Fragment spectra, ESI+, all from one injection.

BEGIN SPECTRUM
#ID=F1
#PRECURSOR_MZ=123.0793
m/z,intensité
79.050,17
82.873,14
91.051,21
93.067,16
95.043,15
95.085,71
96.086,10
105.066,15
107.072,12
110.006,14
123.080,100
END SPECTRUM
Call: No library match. No formula scored well. Mass differences fit CO to 95.085. By mass alone: 95.085 C7H11+. RT 2.3 min.

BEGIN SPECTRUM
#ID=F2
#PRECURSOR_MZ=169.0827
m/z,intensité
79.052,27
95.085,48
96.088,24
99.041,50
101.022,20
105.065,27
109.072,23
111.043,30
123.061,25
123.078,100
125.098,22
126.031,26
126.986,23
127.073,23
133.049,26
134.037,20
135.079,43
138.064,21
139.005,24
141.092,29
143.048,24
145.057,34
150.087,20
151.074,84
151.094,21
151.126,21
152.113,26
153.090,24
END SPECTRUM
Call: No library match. No formula scored well. Mass differences fit CH2O2 + H2O to 105.065. By mass alone: 105.065 C3H9N2O2+. RT 2.4 min.

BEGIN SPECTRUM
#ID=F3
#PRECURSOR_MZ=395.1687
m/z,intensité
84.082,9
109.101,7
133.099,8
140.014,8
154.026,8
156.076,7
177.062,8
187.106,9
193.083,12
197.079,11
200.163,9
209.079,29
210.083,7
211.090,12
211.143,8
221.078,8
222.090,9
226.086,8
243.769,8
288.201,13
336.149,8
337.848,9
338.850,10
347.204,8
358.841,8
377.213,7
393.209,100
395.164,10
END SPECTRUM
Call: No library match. No formula scored well. By mass alone: 156.076 C6H10N3O2+, 109.101 C8H13+. RT 2.5 min.

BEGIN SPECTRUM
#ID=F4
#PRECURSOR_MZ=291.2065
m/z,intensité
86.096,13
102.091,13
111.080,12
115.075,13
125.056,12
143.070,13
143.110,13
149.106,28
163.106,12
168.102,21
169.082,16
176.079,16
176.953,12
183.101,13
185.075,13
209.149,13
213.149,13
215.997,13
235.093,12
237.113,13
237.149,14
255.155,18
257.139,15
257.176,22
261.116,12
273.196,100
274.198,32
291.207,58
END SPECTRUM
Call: Ion formula probably C17H27N2O2+. RT 2.6 min.

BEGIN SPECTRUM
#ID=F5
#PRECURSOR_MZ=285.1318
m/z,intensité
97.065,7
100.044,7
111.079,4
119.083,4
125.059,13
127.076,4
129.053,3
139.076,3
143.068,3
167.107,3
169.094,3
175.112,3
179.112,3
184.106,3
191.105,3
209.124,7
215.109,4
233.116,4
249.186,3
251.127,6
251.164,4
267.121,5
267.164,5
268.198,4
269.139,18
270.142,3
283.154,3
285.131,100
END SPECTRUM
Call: Ion formula probably C12H22NaO6+. This ion alone may not settle the call. RT 3.1 min.

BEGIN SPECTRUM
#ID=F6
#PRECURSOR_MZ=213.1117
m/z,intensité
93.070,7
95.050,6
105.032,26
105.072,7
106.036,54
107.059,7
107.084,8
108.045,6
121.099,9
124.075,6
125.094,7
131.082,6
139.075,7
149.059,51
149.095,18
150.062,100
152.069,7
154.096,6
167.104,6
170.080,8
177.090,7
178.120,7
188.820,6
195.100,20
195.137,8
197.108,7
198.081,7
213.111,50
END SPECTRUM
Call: Ion formula probably C11H17O4+. The call may need more than this one scan. Some main peaks are unassigned, so the spectrum may be mixed. RT 3.3 min.

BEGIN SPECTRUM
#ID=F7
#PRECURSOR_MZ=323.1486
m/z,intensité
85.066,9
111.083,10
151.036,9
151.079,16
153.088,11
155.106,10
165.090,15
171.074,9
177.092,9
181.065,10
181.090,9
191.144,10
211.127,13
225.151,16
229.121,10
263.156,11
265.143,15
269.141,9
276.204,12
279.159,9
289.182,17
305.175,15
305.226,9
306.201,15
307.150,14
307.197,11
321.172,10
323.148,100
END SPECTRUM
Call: Ion formula probably C17H23O6+. The call may need more than this one scan. RT 3.6 min.

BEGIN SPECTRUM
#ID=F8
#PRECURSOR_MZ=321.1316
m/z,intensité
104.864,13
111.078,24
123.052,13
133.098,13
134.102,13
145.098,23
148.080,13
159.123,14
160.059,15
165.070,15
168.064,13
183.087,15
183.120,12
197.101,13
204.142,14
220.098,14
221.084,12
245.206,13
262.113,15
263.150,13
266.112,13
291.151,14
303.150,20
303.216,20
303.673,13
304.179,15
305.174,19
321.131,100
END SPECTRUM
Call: Ion formula probably C15H22NaO6+. This scan alone may not settle the call. Some main peaks are unassigned, so the spectrum may be mixed. RT 3.7 min.

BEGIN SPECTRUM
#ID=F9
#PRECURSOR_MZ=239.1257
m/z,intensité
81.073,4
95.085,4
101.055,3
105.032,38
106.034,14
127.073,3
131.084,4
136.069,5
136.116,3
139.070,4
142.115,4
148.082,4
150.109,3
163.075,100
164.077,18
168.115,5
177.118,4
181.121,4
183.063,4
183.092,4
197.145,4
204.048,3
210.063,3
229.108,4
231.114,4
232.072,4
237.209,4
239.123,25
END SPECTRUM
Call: Composition C11H20NaO4+; not identified further. This ion alone may not settle the call. RT 4.0 min.

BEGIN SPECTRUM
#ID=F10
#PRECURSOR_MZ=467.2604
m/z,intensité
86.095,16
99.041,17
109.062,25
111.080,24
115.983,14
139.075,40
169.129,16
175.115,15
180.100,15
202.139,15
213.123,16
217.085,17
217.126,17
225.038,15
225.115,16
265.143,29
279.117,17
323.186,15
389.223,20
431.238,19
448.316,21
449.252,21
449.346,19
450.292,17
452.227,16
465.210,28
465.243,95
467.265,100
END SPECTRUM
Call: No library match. No formula scored well. Mass differences fit 2 H2O to 431.238. By mass alone: 111.080 C7H11O+, 86.095 C5H12N+. RT 4.4 min.

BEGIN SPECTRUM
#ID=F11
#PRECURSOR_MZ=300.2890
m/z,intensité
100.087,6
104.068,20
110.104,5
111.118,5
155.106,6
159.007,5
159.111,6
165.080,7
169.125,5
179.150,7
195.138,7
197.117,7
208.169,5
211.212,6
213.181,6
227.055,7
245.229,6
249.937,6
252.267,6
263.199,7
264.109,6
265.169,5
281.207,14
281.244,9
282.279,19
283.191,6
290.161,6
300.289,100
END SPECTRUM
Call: Ion formula probably C18H38NO2+. RT 5.6 min.

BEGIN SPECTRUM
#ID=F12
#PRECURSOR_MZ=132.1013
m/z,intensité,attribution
86.095,64,C5H12N+ loss of CH2O2
87.100,9,
112.017,18,
132.102,100,C6H14NO2+ (precursor)
END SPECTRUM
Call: Ion formula probably C6H14NO2+. RT 6.3 min.

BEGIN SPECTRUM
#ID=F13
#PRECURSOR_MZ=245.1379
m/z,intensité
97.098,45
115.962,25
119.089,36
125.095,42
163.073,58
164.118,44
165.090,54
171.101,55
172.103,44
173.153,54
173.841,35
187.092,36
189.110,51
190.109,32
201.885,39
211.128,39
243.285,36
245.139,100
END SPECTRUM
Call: Composition C12H21O5+; not identified further. Possibly formed in the source. RT 7.9 min.

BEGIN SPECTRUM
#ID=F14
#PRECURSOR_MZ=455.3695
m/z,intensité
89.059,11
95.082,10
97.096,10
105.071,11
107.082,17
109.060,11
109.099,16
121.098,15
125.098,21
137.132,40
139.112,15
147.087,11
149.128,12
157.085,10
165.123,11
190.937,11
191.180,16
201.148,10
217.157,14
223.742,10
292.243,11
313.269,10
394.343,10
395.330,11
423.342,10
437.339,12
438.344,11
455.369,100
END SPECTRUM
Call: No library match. No formula scored well. Mass differences fit CH4O to 423.342. By mass alone: 149.128 C6H17N2O2+, 139.112 C9H15O+, 137.132 C10H17+, 89.059 C4H9O2+. RT 8.0 min.

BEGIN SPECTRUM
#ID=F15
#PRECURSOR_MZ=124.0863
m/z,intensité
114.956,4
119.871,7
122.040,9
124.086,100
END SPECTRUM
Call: Ion formula probably C6H10N3+. This scan alone may not settle the call. RT 8.2 min.

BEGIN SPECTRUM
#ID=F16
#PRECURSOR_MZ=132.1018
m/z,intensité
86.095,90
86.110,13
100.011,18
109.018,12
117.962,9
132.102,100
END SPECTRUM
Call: Composition C6H14NO2+; not identified further. RT 9.2 min.

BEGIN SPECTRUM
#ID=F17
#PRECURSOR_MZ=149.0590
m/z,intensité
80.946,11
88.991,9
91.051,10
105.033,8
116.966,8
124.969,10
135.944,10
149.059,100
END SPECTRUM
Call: Ion formula probably C9H9O2+. This scan alone may not settle the call. RT 9.3 min.

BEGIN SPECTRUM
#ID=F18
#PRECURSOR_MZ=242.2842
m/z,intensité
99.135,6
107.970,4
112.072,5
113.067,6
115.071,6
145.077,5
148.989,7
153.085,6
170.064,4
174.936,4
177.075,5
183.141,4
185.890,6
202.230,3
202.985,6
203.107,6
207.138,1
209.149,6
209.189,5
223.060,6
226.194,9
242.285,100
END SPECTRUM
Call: Ion formula probably C16H36N+. RT 9.9 min.

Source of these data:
Organism: Homo sapiens
Acquired on: maXis
Preparation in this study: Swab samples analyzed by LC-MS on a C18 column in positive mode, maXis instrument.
Run details: method: C18 column, positive mode, maXis; material: skin swab, nose
Dataset: Surferbiome London
MassIVE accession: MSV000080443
